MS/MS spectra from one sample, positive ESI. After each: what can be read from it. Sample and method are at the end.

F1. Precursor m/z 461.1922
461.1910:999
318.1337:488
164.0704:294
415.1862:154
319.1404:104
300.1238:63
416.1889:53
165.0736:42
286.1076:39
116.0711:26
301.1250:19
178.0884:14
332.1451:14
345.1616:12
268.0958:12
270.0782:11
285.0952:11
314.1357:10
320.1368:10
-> Mass differences fit CH2O2 to 415.1862. By mass alone: 116.0711 C5H10NO2+. Retention time: 3.1 min.

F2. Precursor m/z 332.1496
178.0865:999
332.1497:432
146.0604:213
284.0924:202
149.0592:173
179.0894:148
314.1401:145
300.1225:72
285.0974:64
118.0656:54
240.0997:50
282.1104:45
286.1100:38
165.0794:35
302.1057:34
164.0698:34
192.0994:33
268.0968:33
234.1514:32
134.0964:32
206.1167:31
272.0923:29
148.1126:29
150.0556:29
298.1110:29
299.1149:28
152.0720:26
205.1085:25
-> Ion C18H22NO5+, likely [M+H]+ of C18H21NO5; structure open. (p = 0.82). Retention time: 3.5 min.
Assigned peaks: 118.0656 C8H8N+; 146.0604 C9H8NO+; 149.0592 C9H9O2+; 178.0865 C10H12NO2+; 284.0924 C16H14NO4+ (loss of C2H8O); 300.1225 C17H18NO4+ (loss of CH4O); 332.1497 precursor

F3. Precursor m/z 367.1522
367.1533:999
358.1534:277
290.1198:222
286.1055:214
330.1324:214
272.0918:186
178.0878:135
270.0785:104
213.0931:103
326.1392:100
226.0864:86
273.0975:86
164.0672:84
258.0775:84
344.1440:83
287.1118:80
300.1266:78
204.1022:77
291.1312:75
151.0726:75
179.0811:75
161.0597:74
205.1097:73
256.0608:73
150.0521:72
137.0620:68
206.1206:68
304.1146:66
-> No confident match or formula. Retention time: 3.4 min.

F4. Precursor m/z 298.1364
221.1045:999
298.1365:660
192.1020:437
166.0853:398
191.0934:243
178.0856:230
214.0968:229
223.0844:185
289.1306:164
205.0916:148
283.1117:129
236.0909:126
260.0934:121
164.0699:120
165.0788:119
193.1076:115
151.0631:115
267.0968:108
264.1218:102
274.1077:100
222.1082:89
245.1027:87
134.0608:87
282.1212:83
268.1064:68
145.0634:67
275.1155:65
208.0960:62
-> Probably not a sample metabolite as such: calcium adduct ion, CaC10H28NO4S+. (p = 0.52). Retention time: 3.4 min.

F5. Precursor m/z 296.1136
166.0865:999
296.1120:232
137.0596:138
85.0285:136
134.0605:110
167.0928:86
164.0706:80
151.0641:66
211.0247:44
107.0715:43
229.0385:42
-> Tentative composition C14H18NO6+. (p = 0.51). Retention time: 0.8 min.
Assigned peaks: 85.0285 C4H5O2+; 134.0605 C8H8NO+; 137.0596 C8H9O2+; 164.0706 C9H10NO2+; 166.0865 C9H12NO2+; 296.1120 precursor

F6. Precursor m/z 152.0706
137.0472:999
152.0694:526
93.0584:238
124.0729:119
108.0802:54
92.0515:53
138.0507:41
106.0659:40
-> Tentative composition C8H10NO2+. The call may need more than this one scan. (p = 0.74). Retention time: 0.5 min.
Assigned peaks: 108.0802 C7H10N+ (loss of CO2); 137.0472 C7H7NO2+•; 152.0694 precursor
Candidates for C8H9NO2 [M+H]+, with the chance of each: 4-(Methylamino)benzoic acid, CNc1ccc(C(=O)O)cc1: 34%; 3-(methylamino)benzoic acid, CNc1cccc(C(=O)O)c1: 6%; 2-ethylisonicotinic acid, CCc1cc(C(=O)O)ccn1: 5%; other: 55%

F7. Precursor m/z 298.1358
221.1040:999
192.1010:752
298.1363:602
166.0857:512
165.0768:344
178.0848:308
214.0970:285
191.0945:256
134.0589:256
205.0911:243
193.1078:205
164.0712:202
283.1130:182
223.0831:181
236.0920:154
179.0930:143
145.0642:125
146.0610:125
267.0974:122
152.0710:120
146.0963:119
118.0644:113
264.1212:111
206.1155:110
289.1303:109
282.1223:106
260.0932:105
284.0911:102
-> Probably not a sample metabolite as such: calcium adduct ion, CaC10H28NO4S+. (p = 0.52). Retention time: 3.5 min.

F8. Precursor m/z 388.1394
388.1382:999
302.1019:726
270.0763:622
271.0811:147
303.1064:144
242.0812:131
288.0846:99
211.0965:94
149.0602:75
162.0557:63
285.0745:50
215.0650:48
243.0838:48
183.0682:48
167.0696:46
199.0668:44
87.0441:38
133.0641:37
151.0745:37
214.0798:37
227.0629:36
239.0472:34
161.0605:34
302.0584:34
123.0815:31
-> Tentative composition C20H22NO7+. (p = 0.51). Retention time: 3.0 min.
Assigned peaks: 87.0441 C4H7O2+; 133.0641 C9H9O+; 149.0602 C9H9O2+; 151.0745 C9H11O2+; 162.0557 C9H8NO2+; 167.0696 C9H11O3+; 211.0965 C11H15O4+; 242.0812 C14H12NO3+; 270.0763 C15H12NO4+; 285.0745 C16H13O5+; 302.1019 C16H16NO5+ (loss of C4H6O2); 388.1382 precursor

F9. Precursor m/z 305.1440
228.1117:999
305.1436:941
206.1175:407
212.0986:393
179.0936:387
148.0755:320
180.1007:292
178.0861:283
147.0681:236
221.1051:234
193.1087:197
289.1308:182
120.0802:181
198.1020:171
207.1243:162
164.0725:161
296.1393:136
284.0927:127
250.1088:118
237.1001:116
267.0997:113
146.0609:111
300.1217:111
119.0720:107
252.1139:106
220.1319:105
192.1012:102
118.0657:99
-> By mass alone: 120.0802 C8H10N+, 118.0657 C8H8N+. Possible markers: 120.0802 (phenylalanine immonium). Retention time: 3.7 min.

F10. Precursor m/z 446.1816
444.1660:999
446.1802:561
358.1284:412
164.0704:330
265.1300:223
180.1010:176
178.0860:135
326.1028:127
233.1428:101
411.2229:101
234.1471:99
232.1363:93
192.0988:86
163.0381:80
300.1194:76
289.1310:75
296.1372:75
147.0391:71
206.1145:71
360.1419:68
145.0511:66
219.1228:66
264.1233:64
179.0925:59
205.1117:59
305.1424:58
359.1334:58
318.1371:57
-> Tentative composition C23H28NO8+. (p = 0.54). Retention time: 3.6 min.
Assigned peaks: 163.0381 C9H7O3+; 164.0704 C9H10NO2+; 178.0860 C10H12NO2+; 180.1010 C10H14NO2+; 219.1228 C10H19O5+; 264.1233 C14H18NO4+; 265.1300 C14H19NO4+•; 326.1028 C18H16NO5+; 358.1284 C19H20NO6+ (loss of C4H8O2); 446.1802 precursor

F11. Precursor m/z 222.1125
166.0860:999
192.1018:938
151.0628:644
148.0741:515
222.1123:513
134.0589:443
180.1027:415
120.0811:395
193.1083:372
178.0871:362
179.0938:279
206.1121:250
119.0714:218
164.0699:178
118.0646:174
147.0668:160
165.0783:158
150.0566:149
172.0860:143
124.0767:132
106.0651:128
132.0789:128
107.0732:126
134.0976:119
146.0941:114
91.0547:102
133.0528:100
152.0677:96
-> Tentative composition C12H16NO3+. The call may need more than this one scan. (p = 0.78). Retention time: 3.3 min.
Assigned peaks: 91.0547 C7H7+; 106.0651 C7H8N+; 107.0732 C7H9N+•; 118.0646 C8H8N+; 120.0811 C8H10N+; 133.0528 C8H7NO+•; 147.0668 C9H9NO+•; 151.0628 C8H9NO2+•; 164.0699 C9H10NO2+ (loss of C3H6O); 165.0783 C9H11NO2+•; 166.0860 C9H12NO2+ (loss of C3H4O); 179.0938 C10H13NO2+•; 192.1018 C11H14NO2+ (loss of CH2O); 222.1123 precursor
Candidates for C12H15NO3 [M+H]+, with the chance of each: 3-phenyl-2-(propanoylamino)propanoic acid, CCC(=O)NC(Cc1ccccc1)C(=O)O: 53%; other: 47%

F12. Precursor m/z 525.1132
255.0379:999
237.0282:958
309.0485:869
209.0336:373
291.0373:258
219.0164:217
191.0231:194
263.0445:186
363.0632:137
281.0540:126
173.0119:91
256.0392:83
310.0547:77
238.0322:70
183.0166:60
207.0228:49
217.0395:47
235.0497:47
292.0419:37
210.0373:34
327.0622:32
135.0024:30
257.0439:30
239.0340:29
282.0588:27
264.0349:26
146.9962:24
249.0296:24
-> Formula candidates: C25H21N2O11+, score 0.08. Retention time: 0.7 min.

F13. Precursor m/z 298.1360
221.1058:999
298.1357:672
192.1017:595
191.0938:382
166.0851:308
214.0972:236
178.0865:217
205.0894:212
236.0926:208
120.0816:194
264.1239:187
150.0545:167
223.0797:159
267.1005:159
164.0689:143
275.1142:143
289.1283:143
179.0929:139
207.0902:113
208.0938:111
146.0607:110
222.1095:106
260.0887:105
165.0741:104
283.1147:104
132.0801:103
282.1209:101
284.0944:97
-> Probably not a sample metabolite as such: calcium adduct ion, CaC10H28NO4S+. (p = 0.52). Retention time: 3.4 min.

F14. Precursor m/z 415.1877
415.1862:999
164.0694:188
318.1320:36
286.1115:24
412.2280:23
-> Ion formula C22H27N2O6+; adduct and structure open. A better scan would help confirm this. Retention time: 1.6 min.

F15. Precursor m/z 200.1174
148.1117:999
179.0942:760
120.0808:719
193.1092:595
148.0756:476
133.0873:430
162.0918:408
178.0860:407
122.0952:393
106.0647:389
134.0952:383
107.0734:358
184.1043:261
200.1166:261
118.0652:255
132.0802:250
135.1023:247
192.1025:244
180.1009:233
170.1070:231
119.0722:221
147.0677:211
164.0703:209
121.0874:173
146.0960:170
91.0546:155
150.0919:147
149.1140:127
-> Mass differences fit CH2O to 170.1070. By mass alone: 148.1117 C10H14N+, 146.0960 C10H12N+, 132.0802 C9H10N+, 120.0808 C8H10N+, 118.0652 C8H8N+, 106.0647 C7H8N+, 91.0546 C7H7+. Possible markers: 120.0808 (phenylalanine immonium), 91.0546 (benzyl or tropylium). Retention time: 3.2 min.

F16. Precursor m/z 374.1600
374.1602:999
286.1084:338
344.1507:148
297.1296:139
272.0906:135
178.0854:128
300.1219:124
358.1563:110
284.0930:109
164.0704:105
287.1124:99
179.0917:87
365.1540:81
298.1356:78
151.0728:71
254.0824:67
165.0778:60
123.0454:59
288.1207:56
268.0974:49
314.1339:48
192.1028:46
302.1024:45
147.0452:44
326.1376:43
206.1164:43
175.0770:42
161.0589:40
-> Tentative composition C20H24NO6+. Retention time: 3.6 min.

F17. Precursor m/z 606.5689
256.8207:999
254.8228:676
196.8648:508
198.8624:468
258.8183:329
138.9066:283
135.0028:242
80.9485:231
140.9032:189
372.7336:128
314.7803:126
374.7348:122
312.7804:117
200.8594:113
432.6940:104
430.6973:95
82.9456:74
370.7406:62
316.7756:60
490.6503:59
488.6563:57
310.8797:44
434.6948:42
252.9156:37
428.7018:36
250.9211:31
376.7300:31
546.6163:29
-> Likely inorganic or metal-containing ion. (p = 0.80). Retention time: 0.3 min.

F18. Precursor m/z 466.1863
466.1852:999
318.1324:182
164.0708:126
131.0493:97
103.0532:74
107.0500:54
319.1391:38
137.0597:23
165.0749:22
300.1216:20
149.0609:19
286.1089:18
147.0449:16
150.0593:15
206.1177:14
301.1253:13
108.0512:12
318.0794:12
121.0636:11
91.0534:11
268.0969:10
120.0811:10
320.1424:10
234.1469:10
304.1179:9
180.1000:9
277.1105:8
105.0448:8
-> Tentative composition C27H29FNO3S+. (p = 0.56). Retention time: 3.9 min.
Assigned peaks: 91.0534 C7H7+; 103.0532 C8H7+; 107.0500 C4H8FO2+; 147.0449 C6H8FO3+; 149.0609 C6H10FO3+; 268.0969 C16H14NO3+; 300.1216 C18H19FNS+; 318.1324 C18H21FNOS+; 466.1852 precursor
Candidates for C27H28FNO3S [M+H]+, with the chance of each: CC(NC(=O)c1c(CCc2ccc(F)cc2)sc2c1CCCCC2)c1ccc(C(=O)O)cc1: 22%; other: 78%

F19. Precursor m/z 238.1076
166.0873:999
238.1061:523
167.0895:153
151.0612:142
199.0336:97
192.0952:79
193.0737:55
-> Tentative composition C12H16NO4+. Another ion of the same compound would help confirm this. Retention time: 0.8 min.

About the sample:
Source given for the study: food metagenome
Instrument: maXis
Preparation in this study: Standard ethanol extraction; C18 reversed-phase UHPLC; Bruker maXis Impact Q-TOF, positive polarity LC-MS/MS.
Run details: material: green olive; method: C18 RP-UHPLC, positive mode, maXis Impact; extract: ethanol
Study: GFOP - Food - Plate12 fruit vegetable
Tags: Global FoodOmics, food, fruit, vegetable, GFOP, metabolome
Accession: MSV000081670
